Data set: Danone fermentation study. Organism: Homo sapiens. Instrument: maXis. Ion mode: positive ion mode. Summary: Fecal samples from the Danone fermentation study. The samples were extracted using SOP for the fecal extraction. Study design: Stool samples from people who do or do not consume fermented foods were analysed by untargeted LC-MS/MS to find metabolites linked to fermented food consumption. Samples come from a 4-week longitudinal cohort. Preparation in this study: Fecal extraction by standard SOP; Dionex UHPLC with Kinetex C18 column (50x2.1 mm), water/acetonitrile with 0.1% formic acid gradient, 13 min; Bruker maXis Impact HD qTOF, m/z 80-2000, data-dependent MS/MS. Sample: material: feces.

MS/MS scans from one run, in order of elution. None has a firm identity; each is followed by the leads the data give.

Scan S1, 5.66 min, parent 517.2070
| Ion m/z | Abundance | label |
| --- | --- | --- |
| 105.034 | 6.3 | C7H5O+ |
| 149.060 | 100.0 | C9H9O2+ |
| 150.063 | 8.9 |  |
| 193.085 | 18.5 | C11H13O3+ |
| 194.088 | 3.1 |  |
| 307.115 | 13.1 |  |
| 351.143 | 3.5 |  |
Interpretation: Ion C27H33O10+, likely [M+H]+ of C27H32O10; structure open. Confidence 0.70.
Ranked candidates for C27H32O10 [M+H]+: O=C(CCCC(=O)OCCOCCOC(=O)c1ccccc1)OCCOCCOC(=O)c1ccccc1 (in silico): 15%; CC(C)(C(=O)OCCOCCOC(=O)c1ccccc1)C(=O)OCCOCCOC(=O)c1ccccc1 (in silico): 3%; something else: 82%

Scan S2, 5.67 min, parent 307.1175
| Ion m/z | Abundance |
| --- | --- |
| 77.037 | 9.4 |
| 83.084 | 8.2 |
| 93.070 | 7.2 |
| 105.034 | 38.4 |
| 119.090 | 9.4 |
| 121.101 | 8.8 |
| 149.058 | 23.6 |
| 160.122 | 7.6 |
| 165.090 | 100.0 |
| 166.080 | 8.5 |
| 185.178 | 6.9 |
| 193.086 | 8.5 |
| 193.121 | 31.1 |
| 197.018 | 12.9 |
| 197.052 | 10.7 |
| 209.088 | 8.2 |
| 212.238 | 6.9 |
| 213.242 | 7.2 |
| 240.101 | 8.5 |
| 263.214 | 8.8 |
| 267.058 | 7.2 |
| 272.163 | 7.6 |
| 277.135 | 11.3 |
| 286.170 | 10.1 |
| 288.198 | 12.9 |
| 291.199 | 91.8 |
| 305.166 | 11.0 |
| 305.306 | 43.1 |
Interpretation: Ion formula probably C16H19O6+. A better scan would help confirm this.

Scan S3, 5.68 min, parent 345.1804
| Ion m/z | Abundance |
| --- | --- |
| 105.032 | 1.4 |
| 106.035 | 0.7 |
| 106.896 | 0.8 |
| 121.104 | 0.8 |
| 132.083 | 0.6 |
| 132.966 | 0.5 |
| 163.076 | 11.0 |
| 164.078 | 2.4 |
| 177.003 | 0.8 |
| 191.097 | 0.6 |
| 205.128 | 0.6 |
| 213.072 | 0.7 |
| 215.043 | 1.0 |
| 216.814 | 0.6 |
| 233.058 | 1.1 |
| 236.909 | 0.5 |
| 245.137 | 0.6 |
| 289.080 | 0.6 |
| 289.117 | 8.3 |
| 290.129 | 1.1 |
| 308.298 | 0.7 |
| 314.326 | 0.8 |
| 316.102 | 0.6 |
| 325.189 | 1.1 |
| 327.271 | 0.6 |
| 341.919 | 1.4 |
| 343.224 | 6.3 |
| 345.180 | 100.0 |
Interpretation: Composition C19H25N2O4+; not identified further. A better scan would help confirm this.

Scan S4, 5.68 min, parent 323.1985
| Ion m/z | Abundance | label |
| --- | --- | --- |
| 136.966 | 2.1 |  |
| 137.000 | 100.0 | C3H6O4P+ (C12H26O lost) |
| 155.011 | 13.7 | C3H8O5P+ (C12H24 lost) |
| 193.063 | 4.2 | C7H14O4P+ (C8H18O lost) |
| 211.074 | 25.1 | C7H16O5P+ (C8H16 lost) |
| 212.076 | 2.8 |  |
| 249.124 | 3.0 |  |
| 267.136 | 17.3 | C11H24O5P+ (C4H8 lost) |
| 268.143 | 2.9 |  |
| 323.198 | 24.1 | precursor |
Interpretation: [M+H]+ of C15H31O5P, probably butyl 3-dibutoxyphosphorylpropanoate, CCCCOC(=O)CCP(=O)(OCCCC)OCCCC. Likely class: Organic phosphonic acids and derivatives. Confidence 0.73.
Ranked candidates for C15H31O5P [M+H]+: butyl 3-dibutoxyphosphorylpropanoate, CCCCOC(=O)CCP(=O)(OCCCC)OCCCC: 73%; something else: 27%

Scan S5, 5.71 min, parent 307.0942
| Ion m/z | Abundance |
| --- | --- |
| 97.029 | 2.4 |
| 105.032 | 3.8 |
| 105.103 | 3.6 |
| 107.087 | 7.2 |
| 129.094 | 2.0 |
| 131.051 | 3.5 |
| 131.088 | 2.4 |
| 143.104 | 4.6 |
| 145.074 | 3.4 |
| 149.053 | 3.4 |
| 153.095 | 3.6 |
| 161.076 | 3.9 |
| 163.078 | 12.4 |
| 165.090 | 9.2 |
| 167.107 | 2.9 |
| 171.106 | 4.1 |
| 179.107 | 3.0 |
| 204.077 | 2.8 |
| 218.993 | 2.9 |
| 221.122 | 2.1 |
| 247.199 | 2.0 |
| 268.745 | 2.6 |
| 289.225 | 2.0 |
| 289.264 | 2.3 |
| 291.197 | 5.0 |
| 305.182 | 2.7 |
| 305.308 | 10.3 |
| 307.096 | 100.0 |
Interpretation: Ion formula probably C17H16NaO4+.

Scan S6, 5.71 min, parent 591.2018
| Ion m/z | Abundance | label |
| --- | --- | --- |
| 133.084 | 5.2 |  |
| 147.117 | 5.2 | C11H15+ |
| 157.061 | 5.2 |  |
| 161.137 | 6.0 |  |
| 163.077 | 16.7 |  |
| 177.114 | 5.7 |  |
| 188.065 | 5.8 |  |
| 221.152 | 5.3 |  |
| 231.068 | 5.7 |  |
| 261.224 | 8.1 |  |
| 281.133 | 6.7 | C22H17+ |
| 307.094 | 100.0 | C17H16NaO4+ |
| 308.099 | 24.1 |  |
| 337.103 | 12.2 |  |
| 358.286 | 7.0 |  |
| 420.487 | 5.7 |  |
| 433.258 | 8.8 |  |
| 436.243 | 7.6 |  |
| 506.837 | 5.7 |  |
| 544.661 | 6.4 |  |
| 547.378 | 5.7 |  |
| 570.372 | 6.7 |  |
| 573.346 | 6.0 |  |
| 579.841 | 6.4 |  |
| 588.395 | 7.4 |  |
| 589.297 | 12.0 |  |
| 589.356 | 10.1 |  |
| 589.403 | 13.6 |  |
Interpretation: Ion formula probably C34H32NaO8+. A better scan would help confirm this. Confidence 0.77.

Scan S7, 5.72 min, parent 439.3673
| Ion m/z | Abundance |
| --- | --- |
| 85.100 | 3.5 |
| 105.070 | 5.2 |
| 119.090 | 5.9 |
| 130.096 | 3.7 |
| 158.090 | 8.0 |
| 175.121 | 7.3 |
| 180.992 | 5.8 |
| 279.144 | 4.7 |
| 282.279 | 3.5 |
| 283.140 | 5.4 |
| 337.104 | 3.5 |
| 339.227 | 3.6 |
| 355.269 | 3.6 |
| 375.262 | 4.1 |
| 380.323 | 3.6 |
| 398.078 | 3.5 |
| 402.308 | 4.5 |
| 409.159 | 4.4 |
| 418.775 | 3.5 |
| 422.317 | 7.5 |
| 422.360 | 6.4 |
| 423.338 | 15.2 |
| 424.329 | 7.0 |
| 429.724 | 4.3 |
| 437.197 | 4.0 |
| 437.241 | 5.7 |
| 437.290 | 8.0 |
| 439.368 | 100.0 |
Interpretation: By mass alone: 105.070 C8H9+. No confident formula. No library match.

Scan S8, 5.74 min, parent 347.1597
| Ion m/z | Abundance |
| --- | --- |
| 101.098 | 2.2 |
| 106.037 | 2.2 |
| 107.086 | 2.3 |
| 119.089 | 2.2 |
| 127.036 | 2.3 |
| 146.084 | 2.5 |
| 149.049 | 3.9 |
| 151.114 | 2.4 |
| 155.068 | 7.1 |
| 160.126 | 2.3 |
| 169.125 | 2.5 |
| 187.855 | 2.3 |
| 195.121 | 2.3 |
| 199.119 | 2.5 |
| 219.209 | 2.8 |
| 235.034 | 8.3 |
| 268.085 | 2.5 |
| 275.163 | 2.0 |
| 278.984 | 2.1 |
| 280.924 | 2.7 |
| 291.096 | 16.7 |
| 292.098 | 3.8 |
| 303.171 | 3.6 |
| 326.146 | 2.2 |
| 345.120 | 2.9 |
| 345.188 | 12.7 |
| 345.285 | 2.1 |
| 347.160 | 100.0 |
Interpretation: Ion formula probably C14H29NaO6P+.

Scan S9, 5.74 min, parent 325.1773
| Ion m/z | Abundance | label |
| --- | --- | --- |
| 98.986 | 4.4 |  |
| 110.985 | 6.4 | CH4O4P+ |
| 128.988 | 2.7 |  |
| 133.104 | 5.1 |  |
| 137.000 | 9.2 | C3H6O4P+ (C11H24O2 lost) |
| 137.060 | 3.1 |  |
| 138.979 | 37.8 | C2H4O5P+ (C12H26O lost) |
| 145.094 | 3.1 |  |
| 149.063 | 4.5 |  |
| 155.010 | 4.3 | C3H8O5P+ (C11H22O lost) |
| 156.990 | 100.0 | C2H6O6P+ (C12H24 lost) |
| 174.998 | 6.7 |  |
| 211.072 | 5.9 | C7H16O5P+ (C7H14O lost) |
| 213.053 | 59.8 | C6H14O6P+ (C8H16 lost) |
| 215.179 | 8.5 |  |
| 223.072 | 3.9 |  |
| 233.189 | 3.8 |  |
| 241.183 | 3.0 |  |
| 267.132 | 4.0 |  |
| 268.151 | 4.2 |  |
| 269.113 | 30.5 |  |
| 270.129 | 4.1 |  |
| 275.172 | 3.2 |  |
| 298.153 | 3.1 |  |
| 307.218 | 8.5 |  |
| 323.148 | 4.1 |  |
| 323.221 | 8.1 |  |
| 325.177 | 14.3 | precursor |
Interpretation: Ion formula probably C14H30O6P+. A better scan would help confirm this. Confidence 0.78.

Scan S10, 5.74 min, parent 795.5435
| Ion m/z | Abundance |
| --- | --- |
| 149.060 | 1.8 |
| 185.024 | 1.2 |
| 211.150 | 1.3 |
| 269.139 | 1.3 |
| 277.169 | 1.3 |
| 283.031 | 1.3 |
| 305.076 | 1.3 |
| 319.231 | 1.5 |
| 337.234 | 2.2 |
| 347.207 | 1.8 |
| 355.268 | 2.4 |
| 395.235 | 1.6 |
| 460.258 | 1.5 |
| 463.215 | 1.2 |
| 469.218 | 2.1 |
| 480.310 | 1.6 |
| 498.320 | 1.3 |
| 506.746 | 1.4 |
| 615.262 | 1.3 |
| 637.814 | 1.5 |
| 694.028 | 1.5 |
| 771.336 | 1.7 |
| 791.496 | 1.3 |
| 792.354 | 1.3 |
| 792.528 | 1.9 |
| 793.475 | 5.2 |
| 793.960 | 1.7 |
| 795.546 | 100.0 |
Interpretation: Composition C39H80NaO14+; not identified further. Another ion of the same compound would help confirm this.

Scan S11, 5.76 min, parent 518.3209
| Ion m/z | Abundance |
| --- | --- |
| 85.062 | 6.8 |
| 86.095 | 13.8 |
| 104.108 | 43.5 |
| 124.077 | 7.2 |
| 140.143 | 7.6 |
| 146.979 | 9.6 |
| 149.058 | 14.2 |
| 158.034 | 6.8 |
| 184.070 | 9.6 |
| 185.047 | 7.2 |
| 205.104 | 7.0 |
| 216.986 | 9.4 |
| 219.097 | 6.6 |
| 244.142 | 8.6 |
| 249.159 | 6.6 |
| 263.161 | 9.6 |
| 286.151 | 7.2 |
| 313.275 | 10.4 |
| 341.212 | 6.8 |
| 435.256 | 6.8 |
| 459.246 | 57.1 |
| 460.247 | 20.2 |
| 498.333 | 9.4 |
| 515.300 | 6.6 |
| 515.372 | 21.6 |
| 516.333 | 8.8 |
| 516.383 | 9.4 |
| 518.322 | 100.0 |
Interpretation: Ion formula probably C24H50NNaO7P+.

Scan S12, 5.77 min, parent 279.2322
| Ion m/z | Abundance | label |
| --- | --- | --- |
| 79.053 | 8.6 |  |
| 81.070 | 45.3 | C6H9+ (C12H22O2 lost) |
| 82.074 | 8.9 |  |
| 93.069 | 13.5 |  |
| 94.076 | 6.9 |  |
| 95.086 | 42.9 | C7H11+ (C11H20O2 lost) |
| 96.087 | 9.8 |  |
| 97.105 | 8.6 |  |
| 107.082 | 5.3 |  |
| 109.101 | 24.5 | C8H13+ (C10H18O2 lost) |
| 110.107 | 9.4 |  |
| 121.105 | 8.1 |  |
| 123.117 | 19.0 | C9H15+ (C9H16O2 lost) |
| 125.094 | 5.6 |  |
| 137.132 | 25.3 | C10H17+ (C8H14O2 lost) |
| 138.138 | 7.3 |  |
| 145.100 | 5.0 |  |
| 148.121 | 6.8 |  |
| 149.092 | 5.1 |  |
| 149.133 | 12.7 | C11H17+ (C7H14O2 lost) |
| 163.154 | 6.8 |  |
| 173.132 | 10.6 |  |
| 174.138 | 5.0 |  |
| 195.136 | 5.7 |  |
| 209.151 | 11.9 |  |
| 223.171 | 7.5 |  |
| 224.178 | 7.4 |  |
| 279.233 | 100.0 | precursor |
Interpretation: Composition C18H31O2+; not identified further. A better scan would help confirm this. Confidence 0.97.

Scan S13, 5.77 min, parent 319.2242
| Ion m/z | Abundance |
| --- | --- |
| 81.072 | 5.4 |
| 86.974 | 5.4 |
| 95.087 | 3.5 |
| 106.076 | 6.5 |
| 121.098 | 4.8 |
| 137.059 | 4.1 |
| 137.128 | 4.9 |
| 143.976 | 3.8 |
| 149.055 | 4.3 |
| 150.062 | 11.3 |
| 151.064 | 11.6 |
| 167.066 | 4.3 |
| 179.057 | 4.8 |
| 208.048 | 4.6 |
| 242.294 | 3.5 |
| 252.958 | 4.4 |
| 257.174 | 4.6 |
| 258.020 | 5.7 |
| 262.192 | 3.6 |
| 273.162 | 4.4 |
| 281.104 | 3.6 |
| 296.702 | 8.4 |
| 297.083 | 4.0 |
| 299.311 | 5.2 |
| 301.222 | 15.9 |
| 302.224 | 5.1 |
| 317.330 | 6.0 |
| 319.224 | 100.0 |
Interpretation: Composition C18H32NaO3+; not identified further. A better scan would help confirm this.

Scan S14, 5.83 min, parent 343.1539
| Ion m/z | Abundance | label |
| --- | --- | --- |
| 105.034 | 23.0 | C7H5O+ |
| 163.075 | 100.0 | C10H11O2+ (C10H12O3 lost) |
| 164.079 | 10.2 |  |
Interpretation: Likely Di(propylene glycol) dibenzoate, CC(COCC(C)OC(=O)c1ccccc1)OC(=O)c1ccccc1 or a close isomer (C20H22O5, [M+H]+). Confidence 0.84.
Ranked candidates for C20H22O5 [M+H]+: Di(propylene glycol) dibenzoate, CC(COCC(C)OC(=O)c1ccccc1)OC(=O)c1ccccc1: 34%; 2-(2-benzoyloxypropoxy)propyl benzoate, CC(COC(=O)c1ccccc1)OCC(C)OC(=O)c1ccccc1: 11%; 3-(3-benzoyloxypropoxy)propyl benzoate, O=C(OCCCOCCCOC(=O)c1ccccc1)c1ccccc1: 10%; 2-(1-benzoyloxypropan-2-yloxy)propyl benzoate, CC(COC(=O)c1ccccc1)OC(C)COC(=O)c1ccccc1: 9%; something else: 36%

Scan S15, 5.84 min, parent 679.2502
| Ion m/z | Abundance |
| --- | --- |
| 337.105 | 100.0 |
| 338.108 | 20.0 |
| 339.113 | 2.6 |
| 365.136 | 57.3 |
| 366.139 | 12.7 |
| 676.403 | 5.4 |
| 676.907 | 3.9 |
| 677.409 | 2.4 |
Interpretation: Tentative formulas, best first: C27H43N4O14S+, score 0.09. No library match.

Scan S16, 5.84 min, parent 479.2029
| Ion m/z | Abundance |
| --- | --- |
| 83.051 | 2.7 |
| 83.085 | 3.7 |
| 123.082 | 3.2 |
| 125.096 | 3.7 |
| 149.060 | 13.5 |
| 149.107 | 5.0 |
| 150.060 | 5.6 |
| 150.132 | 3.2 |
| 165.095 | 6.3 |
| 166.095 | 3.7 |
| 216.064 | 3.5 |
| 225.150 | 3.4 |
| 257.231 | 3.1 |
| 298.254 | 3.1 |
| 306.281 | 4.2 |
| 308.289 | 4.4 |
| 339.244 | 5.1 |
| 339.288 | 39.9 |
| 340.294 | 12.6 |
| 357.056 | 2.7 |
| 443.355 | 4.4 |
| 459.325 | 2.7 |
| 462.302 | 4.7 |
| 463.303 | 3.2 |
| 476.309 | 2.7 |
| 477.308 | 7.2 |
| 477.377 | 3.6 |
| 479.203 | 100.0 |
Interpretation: Ion formula probably C26H32NaO7+. Another ion of the same compound would help confirm this.

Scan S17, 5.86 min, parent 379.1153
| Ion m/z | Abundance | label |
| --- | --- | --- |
| 105.033 | 25.8 | C7H5O+ |
| 163.076 | 100.0 | C10H11O2+ |
| 164.078 | 8.6 |  |
| 379.114 | 85.1 | precursor |
Interpretation: Ion C20H20NaO6+, likely [M+Na]+ of C20H20O6; structure open. Confidence 0.80.
Ranked candidates for C20H20O6 [M+Na]+: CC(COC(=O)C(C)OC(=O)c1ccccc1)OC(=O)c1ccccc1 (in silico): 6%; CC(COC(=O)c1ccccc1)OC(=O)C(C)OC(=O)c1ccccc1 (in silico): 4%; something else: 90%

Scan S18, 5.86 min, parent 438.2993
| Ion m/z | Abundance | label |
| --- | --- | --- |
| 89.059 | 4.1 |  |
| 142.022 | 3.0 |  |
| 145.121 | 6.3 |  |
| 149.057 | 3.7 |  |
| 155.012 | 6.2 |  |
| 155.070 | 3.1 | C8H11O3+ |
| 157.082 | 3.3 |  |
| 163.073 | 3.0 |  |
| 163.133 | 6.3 | C8H19O3+ |
| 164.133 | 3.6 |  |
| 189.146 | 2.7 |  |
| 217.102 | 3.7 |  |
| 253.082 | 5.2 |  |
| 255.154 | 5.5 |  |
| 266.238 | 2.7 |  |
| 266.285 | 51.6 | C18H36N+ (C3H9O6P lost) |
| 267.288 | 10.4 |  |
| 273.167 | 2.8 |  |
| 274.176 | 3.5 |  |
| 284.293 | 8.9 |  |
| 285.298 | 2.5 |  |
| 295.073 | 3.3 |  |
| 318.199 | 3.0 |  |
| 364.250 | 4.1 |  |
| 397.263 | 2.9 |  |
| 420.288 | 7.4 | C21H43NO5P+ (H2O lost) |
| 436.276 | 3.3 |  |
| 438.299 | 100.0 | precursor |
Interpretation: Ion formula probably C21H45NO6P+. Confidence 0.75.

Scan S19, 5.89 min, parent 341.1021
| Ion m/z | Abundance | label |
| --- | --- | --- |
| 95.086 | 2.5 |  |
| 105.033 | 28.0 | C7H5O+ |
| 149.059 | 27.1 |  |
| 163.076 | 100.0 | C10H11O2+ (C9H6O4 lost) |
| 164.077 | 8.3 |  |
| 167.070 | 2.3 |  |
| 193.084 | 3.7 |  |
| 263.240 | 2.1 |  |
| 277.185 | 2.1 |  |
| 298.275 | 2.3 |  |
| 339.106 | 3.7 |  |
Interpretation: Ion formula probably C19H17O6+. A better scan would help confirm this. Confidence 0.84.
